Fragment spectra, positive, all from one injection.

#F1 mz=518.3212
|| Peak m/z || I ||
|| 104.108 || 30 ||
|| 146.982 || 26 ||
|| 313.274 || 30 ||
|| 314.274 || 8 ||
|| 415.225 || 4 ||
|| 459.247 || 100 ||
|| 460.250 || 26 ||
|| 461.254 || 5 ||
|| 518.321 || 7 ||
The ion is C24H50NNaO7P+. Observed at 6.0 min.

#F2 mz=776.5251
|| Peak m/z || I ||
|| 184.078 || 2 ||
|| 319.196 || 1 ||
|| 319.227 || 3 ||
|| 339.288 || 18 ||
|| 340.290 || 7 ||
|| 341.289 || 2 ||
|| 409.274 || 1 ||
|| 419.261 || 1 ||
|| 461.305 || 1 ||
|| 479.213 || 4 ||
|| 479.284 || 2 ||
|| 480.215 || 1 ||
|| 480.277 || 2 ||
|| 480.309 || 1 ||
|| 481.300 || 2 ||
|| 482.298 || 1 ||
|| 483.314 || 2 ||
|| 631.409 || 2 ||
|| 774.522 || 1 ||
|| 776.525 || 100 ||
Tentatively Hypocrin NPDG C, CCCCCCCC(=O)NC(C)(C)C(=O)NCC(=O)NC(CC(C)C)C(=O)NC(C)(C)C(=O)NCC(=O)NC(C(=O)NC(CO)CC(C)C)C(C)CC or a related isomer (C38H71N7O8, [M+Na]+). Another ion of the same compound would help confirm this. (p = 0.51). Observed at 6.0 min.
Peak formulas, by exact mass: 319.196 C11H28N4NaO5+; 341.289 C16H38N4NaO2+; 479.213 C20H32N4NaO8+

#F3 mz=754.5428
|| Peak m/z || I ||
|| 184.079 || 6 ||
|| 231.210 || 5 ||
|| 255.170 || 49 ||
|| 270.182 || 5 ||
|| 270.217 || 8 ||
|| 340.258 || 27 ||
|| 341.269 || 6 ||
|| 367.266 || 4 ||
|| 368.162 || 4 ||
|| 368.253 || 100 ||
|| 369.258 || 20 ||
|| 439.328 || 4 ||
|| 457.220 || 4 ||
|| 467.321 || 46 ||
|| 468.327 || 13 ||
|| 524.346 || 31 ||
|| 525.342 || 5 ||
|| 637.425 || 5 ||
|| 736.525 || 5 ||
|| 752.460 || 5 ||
Tentatively Hypocrin NPDG C, CCCCCCCC(=O)NC(C)(C)C(=O)NCC(=O)NC(CC(C)C)C(=O)NC(C)(C)C(=O)NCC(=O)NC(C(=O)NC(CO)CC(C)C)C(C)CC or a related isomer (C38H71N7O8, [M+H]+). (p = 0.52). Observed at 6.1 min.
Peak formulas, by exact mass: 231.210 C17H27+; 255.170 C13H23N2O3+; 270.182 C13H24N3O3+; 270.217 C14H28N3O2+; 340.258 C13H34N5O5+; 367.266 C14H35N6O5+; 467.321 C19H43N6O7+; 524.346 C26H46N5O6+

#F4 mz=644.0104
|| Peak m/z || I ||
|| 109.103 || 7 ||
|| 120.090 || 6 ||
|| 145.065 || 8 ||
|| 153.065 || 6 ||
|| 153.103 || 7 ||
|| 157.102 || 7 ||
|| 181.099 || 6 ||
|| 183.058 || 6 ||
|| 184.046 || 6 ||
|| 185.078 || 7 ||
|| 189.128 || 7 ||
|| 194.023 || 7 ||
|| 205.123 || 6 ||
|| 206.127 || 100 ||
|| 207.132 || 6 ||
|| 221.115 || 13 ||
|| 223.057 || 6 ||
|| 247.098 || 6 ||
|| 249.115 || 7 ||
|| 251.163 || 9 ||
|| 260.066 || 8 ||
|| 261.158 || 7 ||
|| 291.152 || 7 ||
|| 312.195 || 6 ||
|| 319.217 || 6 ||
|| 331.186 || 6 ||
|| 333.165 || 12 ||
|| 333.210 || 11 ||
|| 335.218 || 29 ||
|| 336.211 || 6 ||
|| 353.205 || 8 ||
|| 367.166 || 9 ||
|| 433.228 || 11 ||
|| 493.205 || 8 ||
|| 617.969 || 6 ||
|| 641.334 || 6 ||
Low-mass fragments fit 157.102 C12H13+, 153.103 C8H13N2O+. Observed at 6.1 min.

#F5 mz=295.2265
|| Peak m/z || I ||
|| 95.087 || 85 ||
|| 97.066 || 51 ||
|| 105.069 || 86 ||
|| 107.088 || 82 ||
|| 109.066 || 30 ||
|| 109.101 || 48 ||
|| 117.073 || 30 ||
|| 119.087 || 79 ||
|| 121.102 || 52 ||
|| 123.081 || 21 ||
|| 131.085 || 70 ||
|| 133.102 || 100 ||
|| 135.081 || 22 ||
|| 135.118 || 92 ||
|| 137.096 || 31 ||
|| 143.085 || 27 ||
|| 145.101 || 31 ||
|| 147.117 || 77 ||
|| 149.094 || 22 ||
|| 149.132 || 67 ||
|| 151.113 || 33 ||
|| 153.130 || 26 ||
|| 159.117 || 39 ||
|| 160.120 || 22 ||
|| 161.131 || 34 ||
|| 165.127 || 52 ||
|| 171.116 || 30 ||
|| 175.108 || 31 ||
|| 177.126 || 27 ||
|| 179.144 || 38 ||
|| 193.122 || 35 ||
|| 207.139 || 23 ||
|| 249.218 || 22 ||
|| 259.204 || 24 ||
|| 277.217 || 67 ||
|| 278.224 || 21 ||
Ion formula probably C18H31O3+. Observed at 6.1 min.

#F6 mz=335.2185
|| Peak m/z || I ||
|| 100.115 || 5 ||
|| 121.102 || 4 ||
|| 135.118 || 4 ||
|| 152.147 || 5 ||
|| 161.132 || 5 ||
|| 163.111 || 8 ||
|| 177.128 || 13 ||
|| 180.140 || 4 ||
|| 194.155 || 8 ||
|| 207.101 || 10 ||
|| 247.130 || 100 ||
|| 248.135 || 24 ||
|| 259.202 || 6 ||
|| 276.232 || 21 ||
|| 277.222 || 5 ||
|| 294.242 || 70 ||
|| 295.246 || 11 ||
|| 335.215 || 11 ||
Tentatively the lipid FA 18:2;O2 (C18H32O4, [M+Na]+). Observed at 6.2 min.

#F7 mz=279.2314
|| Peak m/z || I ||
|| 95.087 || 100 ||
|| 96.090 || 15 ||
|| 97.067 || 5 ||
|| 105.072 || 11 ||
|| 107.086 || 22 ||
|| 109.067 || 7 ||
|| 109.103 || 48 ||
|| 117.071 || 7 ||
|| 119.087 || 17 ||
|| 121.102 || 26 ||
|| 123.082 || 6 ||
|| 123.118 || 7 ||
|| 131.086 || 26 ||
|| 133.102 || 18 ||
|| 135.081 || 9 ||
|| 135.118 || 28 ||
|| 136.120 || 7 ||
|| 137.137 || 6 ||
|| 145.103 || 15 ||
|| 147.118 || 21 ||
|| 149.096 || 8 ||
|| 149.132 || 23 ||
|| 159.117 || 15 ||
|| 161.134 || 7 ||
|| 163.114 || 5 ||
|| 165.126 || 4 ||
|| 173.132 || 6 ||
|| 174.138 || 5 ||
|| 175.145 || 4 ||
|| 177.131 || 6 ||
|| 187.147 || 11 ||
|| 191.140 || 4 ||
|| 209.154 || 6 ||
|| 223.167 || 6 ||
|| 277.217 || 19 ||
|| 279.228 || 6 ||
The ion is C18H31O2+. Observed at 6.2 min.

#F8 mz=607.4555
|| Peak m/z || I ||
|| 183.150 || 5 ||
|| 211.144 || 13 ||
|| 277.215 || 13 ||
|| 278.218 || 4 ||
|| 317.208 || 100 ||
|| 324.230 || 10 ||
Ion formula probably C36H63O7+. Another ion of the same compound would help confirm this. Much of the strong signal is not assigned to this ion. Observed at 6.2 min.

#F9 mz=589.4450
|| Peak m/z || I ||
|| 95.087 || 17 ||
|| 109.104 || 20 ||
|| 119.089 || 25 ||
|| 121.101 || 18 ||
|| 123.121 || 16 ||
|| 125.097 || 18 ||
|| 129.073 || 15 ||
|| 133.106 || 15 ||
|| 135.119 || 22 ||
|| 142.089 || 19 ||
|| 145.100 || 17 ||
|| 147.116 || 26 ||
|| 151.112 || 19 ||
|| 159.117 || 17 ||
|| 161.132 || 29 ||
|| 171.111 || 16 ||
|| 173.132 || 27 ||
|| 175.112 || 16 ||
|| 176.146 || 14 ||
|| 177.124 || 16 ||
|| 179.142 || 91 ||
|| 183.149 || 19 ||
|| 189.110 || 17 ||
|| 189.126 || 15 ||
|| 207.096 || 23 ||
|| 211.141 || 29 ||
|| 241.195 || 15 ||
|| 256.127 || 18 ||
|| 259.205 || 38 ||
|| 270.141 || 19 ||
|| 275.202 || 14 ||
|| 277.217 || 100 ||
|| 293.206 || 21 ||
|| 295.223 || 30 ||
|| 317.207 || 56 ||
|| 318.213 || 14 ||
The ion is C36H61O6+. A better scan would help confirm this. Observed at 6.2 min.

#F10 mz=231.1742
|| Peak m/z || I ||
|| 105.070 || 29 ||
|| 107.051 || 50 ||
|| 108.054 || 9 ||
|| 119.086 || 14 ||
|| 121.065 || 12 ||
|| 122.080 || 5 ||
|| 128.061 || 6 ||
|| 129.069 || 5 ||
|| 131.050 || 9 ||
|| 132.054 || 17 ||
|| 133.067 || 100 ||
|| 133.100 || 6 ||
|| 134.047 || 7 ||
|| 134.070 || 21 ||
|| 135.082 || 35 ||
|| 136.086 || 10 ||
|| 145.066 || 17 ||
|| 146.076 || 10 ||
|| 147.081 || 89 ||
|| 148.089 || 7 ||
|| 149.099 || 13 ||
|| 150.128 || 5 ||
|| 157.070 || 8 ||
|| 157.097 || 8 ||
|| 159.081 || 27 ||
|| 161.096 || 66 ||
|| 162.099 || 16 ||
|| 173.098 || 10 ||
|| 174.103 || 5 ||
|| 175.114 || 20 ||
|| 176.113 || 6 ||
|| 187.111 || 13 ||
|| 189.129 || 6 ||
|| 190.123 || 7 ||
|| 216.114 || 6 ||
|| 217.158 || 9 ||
Ion formula probably C16H23O+. Much of the strong signal is not assigned to this ion. Observed at 6.2 min.

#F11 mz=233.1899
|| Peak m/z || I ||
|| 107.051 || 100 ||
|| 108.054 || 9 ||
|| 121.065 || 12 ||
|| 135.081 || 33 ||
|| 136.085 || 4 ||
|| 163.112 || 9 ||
Ion formula probably C16H25O+. A better scan would help confirm this. Much of the strong signal is not assigned to this ion. Observed at 6.3 min.

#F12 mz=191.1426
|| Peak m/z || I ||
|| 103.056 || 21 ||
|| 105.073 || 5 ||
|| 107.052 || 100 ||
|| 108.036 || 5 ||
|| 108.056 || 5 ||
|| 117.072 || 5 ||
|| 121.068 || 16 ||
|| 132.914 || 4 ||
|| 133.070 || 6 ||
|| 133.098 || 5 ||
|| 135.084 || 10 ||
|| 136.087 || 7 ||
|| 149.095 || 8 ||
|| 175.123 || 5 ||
Ion formula probably C13H19O+. This spectrum alone may not be enough to confirm it. Much of the strong signal is not assigned to this ion. Observed at 6.3 min.

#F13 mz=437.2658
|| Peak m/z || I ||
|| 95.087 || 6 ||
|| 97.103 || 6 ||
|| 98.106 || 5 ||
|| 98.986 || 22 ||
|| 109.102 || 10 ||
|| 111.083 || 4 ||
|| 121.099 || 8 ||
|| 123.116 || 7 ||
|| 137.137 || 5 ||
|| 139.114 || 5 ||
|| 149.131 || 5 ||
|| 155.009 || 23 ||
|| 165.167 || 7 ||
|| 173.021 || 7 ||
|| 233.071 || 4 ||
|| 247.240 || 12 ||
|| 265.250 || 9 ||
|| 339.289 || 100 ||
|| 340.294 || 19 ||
Tentatively the lipid LPA 18:1 (C21H41O7P, [M+H]+). A better scan would help confirm this. (p = 0.69). Observed at 6.4 min.
Peak formulas, by exact mass: 109.102 C8H13+; 173.021 C3H10O6P+; 339.289 C21H39O3+ loss of H3PO4

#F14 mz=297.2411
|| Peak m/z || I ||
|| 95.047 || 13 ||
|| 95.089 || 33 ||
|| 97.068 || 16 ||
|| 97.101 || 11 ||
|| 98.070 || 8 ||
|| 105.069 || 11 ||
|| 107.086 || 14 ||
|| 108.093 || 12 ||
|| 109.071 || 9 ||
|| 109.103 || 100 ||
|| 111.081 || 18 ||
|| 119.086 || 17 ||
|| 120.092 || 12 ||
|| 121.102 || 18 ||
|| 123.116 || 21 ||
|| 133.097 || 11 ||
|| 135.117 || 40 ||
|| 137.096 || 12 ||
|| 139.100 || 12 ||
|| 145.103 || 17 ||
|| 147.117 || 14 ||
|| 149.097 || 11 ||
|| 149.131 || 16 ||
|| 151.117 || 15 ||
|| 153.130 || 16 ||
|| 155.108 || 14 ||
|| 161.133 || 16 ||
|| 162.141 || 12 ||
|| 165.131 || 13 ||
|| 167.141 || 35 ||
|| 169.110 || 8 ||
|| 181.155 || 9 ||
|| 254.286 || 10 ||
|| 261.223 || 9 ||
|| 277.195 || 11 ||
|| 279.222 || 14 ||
The ion is C18H33O3+. A better scan would help confirm this. Much of the strong signal is not assigned to this ion. Observed at 6.4 min.

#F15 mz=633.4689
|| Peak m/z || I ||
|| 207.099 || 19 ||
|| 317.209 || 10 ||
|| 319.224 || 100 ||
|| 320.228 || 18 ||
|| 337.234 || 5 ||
Ion formula probably C36H66NaO7+. Another ion of the same compound would help confirm this. (p = 0.61). Observed at 6.5 min.
Peak formulas, by exact mass: 207.099 C10H16NaO3+; 317.209 C18H30NaO3+; 319.224 C18H32NaO3+; 337.234 C18H34NaO4+

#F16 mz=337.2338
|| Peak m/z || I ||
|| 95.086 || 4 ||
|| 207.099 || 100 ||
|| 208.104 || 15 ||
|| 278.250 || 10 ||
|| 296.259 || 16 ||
[M+Na]+ of C18H34O4; best candidate, uncertain: Dibutyl sebacate, CCCCOC(=O)CCCCCCCCC(=O)OCCCC. A better scan would help confirm this. (p = 0.51). Observed at 6.5 min.
Ranked candidates for C18H34O4 [M+Na]+: Dibutyl sebacate, CCCCOC(=O)CCCCCCCCC(=O)OCCCC, p=51%; none of these, p=49%
Peak formulas, by exact mass: 95.086 C7H11+; 207.099 C10H16NaO3+

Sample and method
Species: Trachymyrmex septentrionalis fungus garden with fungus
Acquired on: maXis
Study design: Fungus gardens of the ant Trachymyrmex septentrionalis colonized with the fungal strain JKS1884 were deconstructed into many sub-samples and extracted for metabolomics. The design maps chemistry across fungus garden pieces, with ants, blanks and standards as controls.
Strain: JKS1884
Method: C18 reverse phase, ESI positive, maXis Q-TOF
Extract: dichloromethane-methanol 2:1
Material: fungus garden
Study: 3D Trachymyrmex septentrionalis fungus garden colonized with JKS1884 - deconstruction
